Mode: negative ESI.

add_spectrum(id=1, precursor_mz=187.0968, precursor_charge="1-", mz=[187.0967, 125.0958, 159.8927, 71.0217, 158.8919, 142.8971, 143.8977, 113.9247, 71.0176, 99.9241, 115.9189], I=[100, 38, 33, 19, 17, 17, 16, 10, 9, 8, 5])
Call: Reads as inorganic or metal-containing ion. A better scan would help confirm this. Elutes at 38.9 min. Energy setting: 21.5.

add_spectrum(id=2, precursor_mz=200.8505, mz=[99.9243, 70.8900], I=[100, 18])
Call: Reads as inorganic or metal-containing ion. A better scan would help confirm this. The spectrum may be mixed. Elutes at 38.9 min. Energy setting: 21.5.

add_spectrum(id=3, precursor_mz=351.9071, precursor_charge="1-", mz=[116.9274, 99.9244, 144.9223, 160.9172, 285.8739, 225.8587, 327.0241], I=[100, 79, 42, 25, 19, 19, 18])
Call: Reads as inorganic or metal-containing ion. Elutes at 38.9 min. Energy setting: 21.5.

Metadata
Species: Solanum lycopersicum
Acquired on: Thermo Q Exactive Plus Orbitrap
Method: C30 reversed phase, negative mode
Strain: Moneymaker
Extract: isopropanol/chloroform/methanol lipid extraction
Treatment: hypoxia (48 h waterlogging)
Material: roots
Run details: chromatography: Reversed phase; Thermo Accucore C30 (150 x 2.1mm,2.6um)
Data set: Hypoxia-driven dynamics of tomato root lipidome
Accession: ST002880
